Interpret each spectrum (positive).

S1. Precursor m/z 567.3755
69.0705 3
74.0971 7 C4H12N+
79.0546 1
89.0604 1
96.0811 10 C6H10N+
97.0651 2
103.0394 1
113.1076 4 C6H13N2+
114.0555 2
114.0916 100 C6H12NO+
115.0756 2
132.1021 3
152.1068 1
194.1159 1
209.1297 2
209.1652 6 C12H21N2O+
210.1126 3
226.1911 2
227.1748 9
228.1214 2
228.1593 31 C12H22NO3+
245.1864 9 C12H25N2O3+
299.1291 1
303.3074 1
303.3424 2
322.2118 3
322.2487 2
340.2593 8
341.2432 20
358.2698 7
435.2933 1
436.2791 2
549.3610 2
567.3747 5 precursor
Assignment: Best ion formula, uncertain: C29H51N4O7+. RT 5.2 min.
Possible structures for C29H50N4O7 [M+H]+ (probability): CC1CC(=O)N(CCCCCC(=O)NCCCCCC(=O)NCCCCCC(=O)NCCCCCC(=O)O)C1=O (in silico) (14%) | something else (86%)

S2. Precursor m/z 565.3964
69.0705 13 C5H9+
74.0970 9 C4H12N+
79.0546 3
96.0812 12 C6H10N+
97.0649 5 C6H9O+
98.0605 8 C5H8NO+
110.0603 7 C6H8NO+
113.1073 4 C6H13N2+
114.0916 100 C6H12NO+
121.0651 2
129.0910 14 C7H13O2+
131.0858 2
146.1175 15 C7H16NO2+
151.1229 3
152.1070 79 C9H14NO+
166.1227 4
176.1070 24 C11H14NO+
193.1334 11 C11H17N2O+
194.1177 89 C11H16NO2+
209.1663 9 C12H21N2O+
226.1913 3
227.1756 9 C12H23N2O2+
228.1596 20 C12H22NO3+
241.1900 9
242.1750 53 C13H24NO3+
259.2013 19
303.3307 5
306.2160 6
307.2005 4
341.2437 10 C18H33N2O4+
354.2752 16
355.2591 28
372.2856 16
419.2996 3
420.2817 4
565.3959 25 precursor
Assignment: Best ion formula, uncertain: C30H53N4O6+. RT 5.3 min.

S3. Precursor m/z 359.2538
55.0548 4
69.0706 7 C5H9+
74.0969 6 C4H12N+
79.0550 3
83.0495 4
83.0857 4 C6H11+
96.0811 6 C6H10N+
97.0648 3
101.0598 3
111.0440 3
111.0806 3
114.0916 100 C6H12NO+
115.0953 6
129.0910 5 C7H13O2+
146.1176 12 C7H16NO2+
157.1010 3
196.1321 3
197.0962 3
197.1315 3
211.1111 3
225.1269 3
227.1742 3
228.1569 5
229.1628 8
242.1752 6 C13H24NO3+
245.1850 3
246.1878 5
253.1221 4
259.2008 5
267.1367 3
269.1872 3
295.1317 3
313.1416 4
327.2264 3
341.1374 3
342.2476 5
Assignment: C18H35N2O5+; most likely C18H34N2O5 as [M+H]+. No structure assigned. RT 5.3 min.

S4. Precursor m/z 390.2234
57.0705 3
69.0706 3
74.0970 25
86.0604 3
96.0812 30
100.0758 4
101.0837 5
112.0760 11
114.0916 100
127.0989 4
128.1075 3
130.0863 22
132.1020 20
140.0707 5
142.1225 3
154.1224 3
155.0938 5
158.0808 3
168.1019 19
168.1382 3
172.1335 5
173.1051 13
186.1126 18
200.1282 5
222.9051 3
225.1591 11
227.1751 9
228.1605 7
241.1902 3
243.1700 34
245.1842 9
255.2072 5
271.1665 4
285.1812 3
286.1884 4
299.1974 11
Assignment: Small ions: 172.1335 C9H18NO2+, 140.0707 C7H10NO2+, 132.1020 C6H14NO2+, 130.0863 C6H12NO2+, 114.0916 C6H12NO+, 112.0760 C6H10NO+, 96.0812 C6H10N+, 74.0970 C4H12N+. RT 5.4 min.

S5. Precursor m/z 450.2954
57.0704 8 C4H9+
69.0705 27 C5H9+
74.0970 67 C4H12N+
96.0447 21 C5H6NO+
111.0441 6 C6H7O2+
114.0914 44 C6H12NO+
146.1172 7 C7H16NO2+
164.1068 14 C10H14NO+
191.1175 16
192.1018 100 C11H14NO2+
209.1657 7 C12H21N2O+
242.1751 28 C13H24NO3+
259.2004 10
355.2543 5
450.2940 57 precursor
Assignment: C22H41N3NaO5+; most likely C22H41N3O5 as [M+Na]+. No structure assigned. Another ion of the same compound would help confirm this. RT 5.4 min.

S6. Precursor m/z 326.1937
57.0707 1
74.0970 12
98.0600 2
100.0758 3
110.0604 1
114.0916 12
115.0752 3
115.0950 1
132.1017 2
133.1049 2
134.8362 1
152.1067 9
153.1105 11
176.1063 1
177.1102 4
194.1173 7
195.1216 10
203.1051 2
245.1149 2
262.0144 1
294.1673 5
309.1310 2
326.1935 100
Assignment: Small ions: 114.0916 C6H12NO+, 110.0604 C6H8NO+, 100.0758 C5H10NO+, 98.0600 C5H8NO+, 74.0970 C4H12N+. RT 5.5 min.

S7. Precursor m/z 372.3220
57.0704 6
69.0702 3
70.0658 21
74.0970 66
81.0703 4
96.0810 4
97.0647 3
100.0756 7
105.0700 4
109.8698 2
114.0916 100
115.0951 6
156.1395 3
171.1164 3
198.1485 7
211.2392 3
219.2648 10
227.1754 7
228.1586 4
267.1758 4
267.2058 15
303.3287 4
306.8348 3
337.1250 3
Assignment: Formula candidates: C20H42N3O3+ (score 0.60, explains 61%). If right, neutral C20H41N3O3, [M+H]+. If C20H42N3O3+: fragment formulas: 227.1754 C12H23N2O2+, 114.0916 C6H12NO+, 105.0700 C8H9+, 100.0756 C5H10NO+, 74.0970 C4H12N+, 70.0658 C4H8N+, 57.0704 C4H9+. RT 5.5 min.

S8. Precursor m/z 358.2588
57.0706 10 C4H9+
74.0970 100 C4H12N+
79.0545 3
81.0704 3
88.0128 3
96.0810 12 C6H10N+
113.1069 3
114.0917 82 C6H12NO+
115.0751 3
132.1020 9 C6H14NO2+
168.8156 3
207.1171 3
209.1653 8
219.0920 5
219.1178 13
227.1749 14
228.1594 40 C12H22NO3+
242.8171 3
245.1860 26
323.1497 5
340.1603 4
340.2625 7
341.2433 9
Assignment: Composition C19H36NO5+; not identified further. A better scan would help confirm this. RT 5.6 min.

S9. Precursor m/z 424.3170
57.0704 3
69.0705 4
74.0970 27 C4H12N+
96.0812 6 C6H10N+
97.0651 1
113.1076 3
114.0916 100 C6H12NO+
115.0756 2
132.1019 2
197.1655 3
198.1487 2
209.1647 4
210.1481 2
226.1915 1
227.1754 5 C12H23N2O2+
228.1594 33 C12H22NO3+
340.2595 2
341.2433 17
Assignment: Best ion formula, uncertain: C23H42N3O4+. Another ion of the same compound would help confirm this. RT 5.6 min.

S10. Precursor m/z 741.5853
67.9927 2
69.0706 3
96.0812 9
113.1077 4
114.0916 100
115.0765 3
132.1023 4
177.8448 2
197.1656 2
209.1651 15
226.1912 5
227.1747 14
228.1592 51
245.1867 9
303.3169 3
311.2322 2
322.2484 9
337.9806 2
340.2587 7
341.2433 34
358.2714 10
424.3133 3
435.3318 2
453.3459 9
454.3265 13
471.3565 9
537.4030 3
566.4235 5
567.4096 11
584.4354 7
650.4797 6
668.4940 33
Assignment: Small ions: 114.0916 C6H12NO+, 96.0812 C6H10N+. RT 5.8 min.

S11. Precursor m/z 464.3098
56.0285 1
57.0705 6 C4H9+
74.0970 64 C4H12N+
95.0493 1
96.0806 2
114.0914 11 C6H12NO+
147.0246 1
225.0710 3
446.2138 2
464.3092 100 precursor
Assignment: C23H43N3NaO5+; most likely C23H43N3O5 as [M+Na]+. No structure assigned. Likely class: Fatty Acyls. Another ion of the same compound would help confirm this. RT 5.8 min.

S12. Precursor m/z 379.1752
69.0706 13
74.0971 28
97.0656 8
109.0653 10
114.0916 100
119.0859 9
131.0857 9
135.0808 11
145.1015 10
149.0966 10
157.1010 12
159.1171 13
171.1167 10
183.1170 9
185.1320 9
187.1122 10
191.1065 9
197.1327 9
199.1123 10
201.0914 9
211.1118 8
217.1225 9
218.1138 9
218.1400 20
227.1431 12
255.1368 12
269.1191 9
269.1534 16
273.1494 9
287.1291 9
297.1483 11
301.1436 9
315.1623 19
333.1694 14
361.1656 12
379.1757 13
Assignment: C20H27O7+; most likely C20H26O7 as [M+H]+. No structure assigned. Much of the strong signal is not assigned to this ion. RT 5.9 min.

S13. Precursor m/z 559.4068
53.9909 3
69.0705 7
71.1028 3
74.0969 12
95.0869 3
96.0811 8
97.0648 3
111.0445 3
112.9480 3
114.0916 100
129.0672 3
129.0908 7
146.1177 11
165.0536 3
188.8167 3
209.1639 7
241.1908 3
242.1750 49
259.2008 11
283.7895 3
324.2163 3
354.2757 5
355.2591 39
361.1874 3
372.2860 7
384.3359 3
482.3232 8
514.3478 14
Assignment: Small ions: 146.1177 C7H16NO2+, 114.0916 C6H12NO+, 96.0811 C6H10N+, 74.0969 C4H12N+, 69.0705 C5H9+. RT 6.0 min.

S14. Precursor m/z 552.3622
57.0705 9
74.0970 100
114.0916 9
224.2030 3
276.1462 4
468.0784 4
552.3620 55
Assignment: Small ions: 114.0916 C6H12NO+, 74.0970 C4H12N+, 57.0705 C4H9+. RT 6.0 min.

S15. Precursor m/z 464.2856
53.0393 2
57.0706 2
74.0971 14
87.0445 5 C4H7O2+
89.0602 62 C4H9O2+
91.0547 5 C7H7+
93.0704 18 C7H9+
95.0495 3
103.0545 3
105.0449 1
107.0713 1
114.0917 3
119.0490 3
119.0855 2
121.0650 100 C8H9O+
129.0703 1
130.0864 1
131.0701 1
133.0860 29 C6H13O3+
147.0803 7 C10H11O+
149.0961 2
165.0910 31 C10H13O2+
177.1115 4
209.1176 8 C12H17O3+
222.2333 2
Assignment: [M+NH4]+ of C22H38O9; best candidate, uncertain: OCCOCCOCCOCCOCCOCCOCCOCCOc1ccccc1. Likely class: Phenol ethers. RT 6.1 min.
Possible structures for C22H38O9 [M+NH4]+ (probability): OCCOCCOCCOCCOCCOCCOCCOCCOc1ccccc1 (67%) | something else (33%)

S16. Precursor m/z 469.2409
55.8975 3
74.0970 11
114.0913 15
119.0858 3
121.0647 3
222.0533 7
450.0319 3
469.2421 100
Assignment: Best ion formula, uncertain: C22H38NaO9+. Another ion of the same compound would help confirm this. RT 6.1 min.

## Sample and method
Source given for the study: environmental samples
Acquired on: Q Exactive
Setting: shipboard incubation experiment
Material: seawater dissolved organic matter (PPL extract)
Method: LC-MS/MS positive mode, Q Exactive
Dataset: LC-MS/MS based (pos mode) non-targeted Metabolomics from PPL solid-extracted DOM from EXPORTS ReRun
